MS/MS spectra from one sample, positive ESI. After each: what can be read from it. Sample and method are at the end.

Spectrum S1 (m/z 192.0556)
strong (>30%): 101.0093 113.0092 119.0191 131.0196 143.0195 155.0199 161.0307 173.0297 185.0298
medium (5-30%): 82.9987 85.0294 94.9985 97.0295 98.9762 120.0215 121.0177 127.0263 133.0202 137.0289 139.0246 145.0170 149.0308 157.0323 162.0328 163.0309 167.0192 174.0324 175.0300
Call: Neutral losses: NH3 to 175.0300. By mass alone: 85.0294 C4H5O2+. Elutes at 0.2 min.

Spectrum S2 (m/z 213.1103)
strong (>30%): 105.0340 [C7H5O+] 149.0592 [C9H9O2+ loss of C2H8O2]
medium (5-30%): 77.0398 [C6H5+] 91.0551 [C7H7+] 95.0493 [C6H7O+] 106.0381 109.0676 135.0825 [C9H11O+ loss of C2H6O3] 140.0476 213.1093
weak (<5%): 78.0420 81.0462 81.0705 84.9591 93.0703 95.0866 105.0728 107.0860 [C8H11+] 111.0820 123.0435 124.0486 131.9312 135.0450 137.0257 155.0352 167.0698 [C9H11O3+ loss of C2H6O]
Call: Likely formula C11H16O4 ([M+H]+, ion C11H17O4+). This scan alone may not settle the call. (p = 0.74). Elutes at 2.4 min.
Ranked candidates for C11H16O4 [M+H]+: 4-(3-hydroxypropyl)-2,6-dimethoxyphenol, COc1cc(CCCO)cc(OC)c1O, p=0.09 | 2-[2-hydroxyethoxy(phenyl)methoxy]ethanol, OCCOC(OCCO)c1ccccc1, p=0.03 | none of these, p=0.88

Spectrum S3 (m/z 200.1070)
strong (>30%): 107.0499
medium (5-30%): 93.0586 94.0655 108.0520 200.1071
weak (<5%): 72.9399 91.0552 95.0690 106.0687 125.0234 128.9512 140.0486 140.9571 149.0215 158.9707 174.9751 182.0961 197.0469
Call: Tentative formulas, best first: C13H14NO+ 0.98. If right, neutral C13H13NO, [M+H]+. Assuming C13H14NO+: main product ions: 107.0499 C7H7O+, 94.0655 C6H8N+. Elutes at 1.5 min.

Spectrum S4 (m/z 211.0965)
strong (>30%): 105.0344 [C7H5O+] 149.0598 [C9H9O2+ loss of C2H6O2]
medium (5-30%): 106.0375
weak (<5%): 77.0400 84.9622 91.0573 95.0491 [C6H7O+] 123.0825 150.0632 169.0189
Call: Tentatively 2-(2-Hydroxyethoxy)ethyl benzoate, O=C(OCCOCCO)c1ccccc1 or a related isomer (C11H14O4, [M+H]+). Likely class: Benzene and substituted derivatives. (p = 0.52). Elutes at 1.8 min.
Ranked candidates for C11H14O4 [M+H]+: 2-(2-Hydroxyethoxy)ethyl benzoate, O=C(OCCOCCO)c1ccccc1, p=0.43 | none of these, p=0.57

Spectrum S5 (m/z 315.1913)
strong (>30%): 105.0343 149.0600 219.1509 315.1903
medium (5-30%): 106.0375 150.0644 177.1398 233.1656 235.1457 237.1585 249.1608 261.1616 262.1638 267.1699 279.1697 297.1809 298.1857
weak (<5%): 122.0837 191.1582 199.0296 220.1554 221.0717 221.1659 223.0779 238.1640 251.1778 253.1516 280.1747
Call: Neutral losses: H2O to 297.1809, 2 H2O to 279.1697, 3 H2O to 261.1616. Elutes at 2.5 min.

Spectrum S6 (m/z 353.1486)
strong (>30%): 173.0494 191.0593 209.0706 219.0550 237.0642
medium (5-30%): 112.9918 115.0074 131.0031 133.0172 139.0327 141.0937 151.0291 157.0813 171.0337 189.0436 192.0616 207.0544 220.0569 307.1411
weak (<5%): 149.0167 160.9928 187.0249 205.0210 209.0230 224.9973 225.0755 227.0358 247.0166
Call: Tentative formulas, best first: C12H25N4O6S+ 0.16. Elutes at 0.8 min.

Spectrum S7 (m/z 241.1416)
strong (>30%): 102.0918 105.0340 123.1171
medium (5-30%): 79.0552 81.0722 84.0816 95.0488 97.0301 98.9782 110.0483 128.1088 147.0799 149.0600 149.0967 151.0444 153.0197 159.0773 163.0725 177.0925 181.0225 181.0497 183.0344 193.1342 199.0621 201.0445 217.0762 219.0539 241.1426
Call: By mass alone: 84.0816 C5H10N+, 79.0552 C6H7+. Elutes at 2.6 min.

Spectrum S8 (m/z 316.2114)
strong (>30%): 105.0345 [C7H5O+] 149.0600 [C9H9O2+]
medium (5-30%): 150.0629 159.0653 [C7H11O4+] 176.0911 [C7H14NO4+] 216.1234 [C10H18NO4+]
weak (<5%): 95.0874 98.9768 99.0452 106.0383 115.0369 123.0809 139.0426 158.9704 160.0717 171.0994 197.0168 215.0264 217.1271 219.0550 257.0677
Call: Tentatively COC(=O)CCC(=O)OCCN1C(C)(C)CC(O)CC1(C)C or a related isomer (C16H29NO5, [M+H]+). (p = 0.52). Elutes at 2.2 min.
Ranked candidates for C16H29NO5 [M+H]+: COC(=O)CCC(=O)OCCN1C(C)(C)CC(O)CC1(C)C, p=0.41 | C=C(CC(=O)OC)OOCCN1C(C)(C)CC(O)CC1(C)C, p=0.07 | COC(=O)CCC(=O)OCCN1C(C)(C)CCC(O)C1(C)C, p=0.05 | none of these, p=0.47

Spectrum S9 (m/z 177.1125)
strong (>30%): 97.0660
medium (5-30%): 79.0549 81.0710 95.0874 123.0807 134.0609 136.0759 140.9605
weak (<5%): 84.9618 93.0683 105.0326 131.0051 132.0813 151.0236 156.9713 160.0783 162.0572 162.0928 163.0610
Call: Tentative formulas, best first: C8H17O4+ 0.45. Elutes at 0.9 min.

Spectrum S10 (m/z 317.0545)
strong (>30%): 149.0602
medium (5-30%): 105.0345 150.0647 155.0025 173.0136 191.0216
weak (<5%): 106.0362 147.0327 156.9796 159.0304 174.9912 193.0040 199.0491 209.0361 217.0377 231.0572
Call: Neutral losses: C6H10O5 to 155.0025. Tentative formulas, best first: C10H13N4O6S+ 0.36. Elutes at 0.5 min.

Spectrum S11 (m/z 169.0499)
strong (>30%): 111.0081 [C5H3O3+ loss of C3H6O] 126.0315 141.0551 [C7H9O3+ loss of CO]
medium (5-30%): 68.9990 [C3HO2+] 84.9613 111.0437 [C6H7O2+ loss of C2H2O2] 112.0107
weak (<5%): 70.0019 78.0112 81.0341 81.0702 93.0314 95.0504 96.0213 97.0297 108.0221 109.0638 124.0474 154.0244
Call: [M+H]+ of C8H8O4; best candidate, uncertain: 2,6-Dimethoxyquinone, COC1=CC(=O)C=C(OC)C1=O. Likely class: Organooxygen compounds. (p = 0.60). Elutes at 2.3 min.
Ranked candidates for C8H8O4 [M+H]+: 2,6-Dimethoxyquinone, COC1=CC(=O)C=C(OC)C1=O, p=0.60 | 2,5-Dimethoxy-1,4-benzoquinone, COC1=CC(=O)C(OC)=CC1=O, p=0.14 | 4,5-dimethoxycyclohexa-3,5-diene-1,2-dione, COC1=CC(=O)C(=O)C=C1OC, p=0.05 | 3,5-dimethoxycyclohexa-3,5-diene-1,2-dione, COC1=CC(=O)C(=O)C(OC)=C1, p=0.04 | none of these, p=0.17

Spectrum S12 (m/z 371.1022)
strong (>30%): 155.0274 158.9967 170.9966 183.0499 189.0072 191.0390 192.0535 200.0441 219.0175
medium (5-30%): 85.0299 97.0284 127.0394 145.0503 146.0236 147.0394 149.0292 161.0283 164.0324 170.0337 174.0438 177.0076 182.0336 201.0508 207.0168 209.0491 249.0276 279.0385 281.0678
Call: Neutral losses: C6H10O5 to 209.0491, C6H12O6 to 191.0390. By mass alone: 85.0299 C4H5O2+. Elutes at 0.3 min.

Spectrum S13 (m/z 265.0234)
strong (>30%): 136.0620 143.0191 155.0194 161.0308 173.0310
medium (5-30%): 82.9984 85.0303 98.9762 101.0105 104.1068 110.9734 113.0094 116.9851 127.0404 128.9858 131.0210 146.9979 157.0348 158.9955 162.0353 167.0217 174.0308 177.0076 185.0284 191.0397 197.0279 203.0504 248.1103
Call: By mass alone: 85.0303 C4H5O2+. Elutes at 0.2 min.

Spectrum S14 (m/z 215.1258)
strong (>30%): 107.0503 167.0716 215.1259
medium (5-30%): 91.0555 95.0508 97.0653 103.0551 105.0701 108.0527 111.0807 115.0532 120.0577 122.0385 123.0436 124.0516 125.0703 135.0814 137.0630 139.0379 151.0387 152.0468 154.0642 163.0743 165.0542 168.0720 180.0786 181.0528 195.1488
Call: Tentative formulas, best first: C11H19O4+ 0.09. Elutes at 2.7 min.

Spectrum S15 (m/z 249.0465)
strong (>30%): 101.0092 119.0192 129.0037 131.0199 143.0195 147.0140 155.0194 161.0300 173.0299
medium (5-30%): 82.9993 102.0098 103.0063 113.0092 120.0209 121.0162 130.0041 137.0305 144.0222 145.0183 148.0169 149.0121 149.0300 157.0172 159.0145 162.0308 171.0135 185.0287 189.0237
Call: Tentative formulas, best first: C6H9N4O7+ 0.19. Elutes at 0.2 min.

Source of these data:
Mass spectrometer: maXis
Sample metadata: material: swab
Title: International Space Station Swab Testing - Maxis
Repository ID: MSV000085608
